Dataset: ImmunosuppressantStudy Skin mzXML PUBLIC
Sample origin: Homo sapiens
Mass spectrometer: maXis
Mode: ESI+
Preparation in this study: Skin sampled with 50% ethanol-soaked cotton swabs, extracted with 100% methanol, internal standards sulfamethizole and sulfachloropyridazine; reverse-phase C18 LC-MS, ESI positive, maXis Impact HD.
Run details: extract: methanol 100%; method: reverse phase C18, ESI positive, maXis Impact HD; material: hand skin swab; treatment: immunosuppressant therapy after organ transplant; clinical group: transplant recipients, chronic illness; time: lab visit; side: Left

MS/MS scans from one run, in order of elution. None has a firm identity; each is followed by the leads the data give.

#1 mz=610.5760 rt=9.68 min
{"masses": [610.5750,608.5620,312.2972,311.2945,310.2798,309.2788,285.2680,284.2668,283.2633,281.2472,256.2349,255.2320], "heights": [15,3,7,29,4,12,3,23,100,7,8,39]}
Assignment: Best ion formula, uncertain: C38H76NO4+.
Chance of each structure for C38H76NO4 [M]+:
- bis(2-hexadecanoyloxyethyl)-dimethylazanium, CCCCCCCCCCCCCCCC(=O)OCC[N+](C)(C)CCOC(=O)CCCCCCCCCCCCCCC (0.32)
- something else (0.68)
Peaks:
- m/z 255.2320 C16H31O2+
- m/z 281.2472 C18H33O2+
- m/z 283.2633 C18H35O2+
- m/z 309.2788 C20H37O2+
- m/z 311.2945 C20H39O2+
- m/z 610.5750 C38H76NO4+ precursor

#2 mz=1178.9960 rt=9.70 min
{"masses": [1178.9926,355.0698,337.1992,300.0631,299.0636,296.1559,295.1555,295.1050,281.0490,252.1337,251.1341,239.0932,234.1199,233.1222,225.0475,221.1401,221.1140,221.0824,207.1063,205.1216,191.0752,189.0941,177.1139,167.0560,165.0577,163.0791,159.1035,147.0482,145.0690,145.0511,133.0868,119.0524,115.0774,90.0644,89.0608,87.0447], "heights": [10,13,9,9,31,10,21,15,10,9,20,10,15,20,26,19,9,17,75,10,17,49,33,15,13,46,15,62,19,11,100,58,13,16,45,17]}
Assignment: Low-mass fragments fit 133.0868 C6H13O3+, 87.0447 C4H7O2+. Often a marker: 133.0868 (polyethylene glycol unit); isomers are possible.

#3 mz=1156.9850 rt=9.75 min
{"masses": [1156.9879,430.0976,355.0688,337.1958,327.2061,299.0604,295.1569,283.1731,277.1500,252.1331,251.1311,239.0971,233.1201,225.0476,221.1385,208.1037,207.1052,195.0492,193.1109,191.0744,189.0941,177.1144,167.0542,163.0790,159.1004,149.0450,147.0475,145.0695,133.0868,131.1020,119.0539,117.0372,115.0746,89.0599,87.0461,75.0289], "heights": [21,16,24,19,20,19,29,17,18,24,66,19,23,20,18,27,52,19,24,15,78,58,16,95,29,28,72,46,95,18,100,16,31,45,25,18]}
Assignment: Low-mass fragments fit 133.0868 C6H13O3+, 89.0599 C4H9O2+. Often a marker: 133.0868 (polyethylene glycol unit), 89.0599 (polyethylene glycol unit); isomers are possible.

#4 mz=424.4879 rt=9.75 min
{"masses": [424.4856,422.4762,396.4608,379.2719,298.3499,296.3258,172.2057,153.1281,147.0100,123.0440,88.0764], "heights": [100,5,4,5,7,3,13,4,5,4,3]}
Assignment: Best ion formula, uncertain: C29H62N+. This scan alone may not settle the call.

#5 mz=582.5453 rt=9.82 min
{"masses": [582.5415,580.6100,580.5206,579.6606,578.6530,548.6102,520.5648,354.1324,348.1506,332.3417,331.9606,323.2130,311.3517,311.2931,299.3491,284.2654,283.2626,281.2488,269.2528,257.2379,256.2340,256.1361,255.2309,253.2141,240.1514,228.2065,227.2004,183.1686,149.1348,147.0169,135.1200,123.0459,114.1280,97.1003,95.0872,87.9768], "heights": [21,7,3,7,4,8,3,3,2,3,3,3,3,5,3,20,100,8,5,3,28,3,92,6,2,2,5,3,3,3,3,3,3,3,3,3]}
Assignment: Best ion formula, uncertain: C36H72NO4+. Another ion of the same compound would help confirm this.
Peaks:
- m/z 227.2004 C14H27O2+
- m/z 255.2309 C16H31O2+
- m/z 281.2488 C18H33O2+
- m/z 283.2626 C18H35O2+
- m/z 311.2931 C20H39O2+
- m/z 582.5415 C36H72NO4+ precursor

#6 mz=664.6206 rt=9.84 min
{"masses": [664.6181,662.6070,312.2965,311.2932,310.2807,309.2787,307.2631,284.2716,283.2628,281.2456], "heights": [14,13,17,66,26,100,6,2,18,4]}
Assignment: Best ion formula, uncertain: C42H82NO4+. This scan alone may not settle the call.
Chance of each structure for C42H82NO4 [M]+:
- CCCCCCCCC=CCCCCCCCC(=O)OCC[N+](C)(C)CCOC(=O)CCCCCCCCCCCCCCCCC (in silico) (0.10)
- something else (0.90)
Peaks:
- m/z 283.2628 C18H35O2+
- m/z 307.2631 C20H35O2+
- m/z 309.2787 C20H37O2+
- m/z 311.2932 C20H39O2+
- m/z 664.6181 C42H82NO4+ precursor

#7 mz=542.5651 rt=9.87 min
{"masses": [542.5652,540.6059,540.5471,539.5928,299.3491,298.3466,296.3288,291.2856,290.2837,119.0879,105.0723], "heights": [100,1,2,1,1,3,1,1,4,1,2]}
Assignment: C38H72N+; most likely C38H72N as [M]+. No structure assigned.

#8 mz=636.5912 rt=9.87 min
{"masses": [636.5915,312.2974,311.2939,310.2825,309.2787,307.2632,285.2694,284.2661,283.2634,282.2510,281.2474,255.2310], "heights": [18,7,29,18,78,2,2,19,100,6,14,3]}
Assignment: C40H78NO4+; most likely C40H78NO4 as [M]+. No structure assigned. Likely class: Fatty Acyls.
Chance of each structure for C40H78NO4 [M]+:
- CCCCCCCCC=CCCCCCCCC(=O)OCC[N+](C)(C)CCOC(=O)CCCCCCCCCCCCCCC (in silico) (0.21)
- something else (0.79)
Peaks:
- m/z 281.2474 C18H33O2+
- m/z 283.2634 C18H35O2+
- m/z 309.2787 C20H37O2+
- m/z 311.2939 C20H39O2+
- m/z 636.5915 C40H78NO4+ precursor

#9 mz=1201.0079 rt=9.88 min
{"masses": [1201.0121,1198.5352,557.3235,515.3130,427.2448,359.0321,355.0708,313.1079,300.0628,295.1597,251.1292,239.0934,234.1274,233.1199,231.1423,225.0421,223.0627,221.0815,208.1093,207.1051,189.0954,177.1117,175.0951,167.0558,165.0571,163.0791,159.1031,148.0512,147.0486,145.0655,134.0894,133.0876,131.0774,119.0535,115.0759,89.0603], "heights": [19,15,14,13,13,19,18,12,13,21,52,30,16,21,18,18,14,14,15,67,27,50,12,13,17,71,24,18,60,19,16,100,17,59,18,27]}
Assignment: Low-mass fragments fit 115.0759 C6H11O2+, 89.0603 C4H9O2+. Often a marker: 89.0603 (polyethylene glycol unit); isomers are possible.

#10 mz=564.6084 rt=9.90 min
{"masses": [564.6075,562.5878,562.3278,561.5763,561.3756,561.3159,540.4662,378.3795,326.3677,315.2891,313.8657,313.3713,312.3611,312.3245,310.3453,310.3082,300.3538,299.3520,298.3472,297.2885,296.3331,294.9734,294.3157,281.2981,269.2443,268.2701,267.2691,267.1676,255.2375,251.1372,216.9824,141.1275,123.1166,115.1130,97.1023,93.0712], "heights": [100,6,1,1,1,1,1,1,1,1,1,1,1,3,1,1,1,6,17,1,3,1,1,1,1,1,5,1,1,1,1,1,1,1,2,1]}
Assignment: Best ion formula, uncertain: C38H78NO+. This scan alone may not settle the call.
Peaks:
- m/z 97.1023 C7H13+
- m/z 267.2691 C18H35O+
- m/z 294.3157 C20H40N+
- m/z 296.3331 C20H42N+
- m/z 298.3472 C20H44N+
- m/z 310.3453 C21H44N+
- m/z 312.3245 C20H42NO+
- m/z 312.3611 C21H46N+
- m/z 564.6075 C38H78NO+ precursor

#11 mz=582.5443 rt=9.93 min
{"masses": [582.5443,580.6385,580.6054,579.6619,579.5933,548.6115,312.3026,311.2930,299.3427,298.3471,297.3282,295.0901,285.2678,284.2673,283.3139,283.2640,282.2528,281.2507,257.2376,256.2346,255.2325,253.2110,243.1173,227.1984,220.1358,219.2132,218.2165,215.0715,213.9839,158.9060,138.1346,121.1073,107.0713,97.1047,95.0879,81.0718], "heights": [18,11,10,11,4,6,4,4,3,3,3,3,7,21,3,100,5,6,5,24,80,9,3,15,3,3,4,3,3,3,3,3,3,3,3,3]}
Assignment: Ranked ion formulas (unconfirmed): C36H72NO4+, score 0.37.
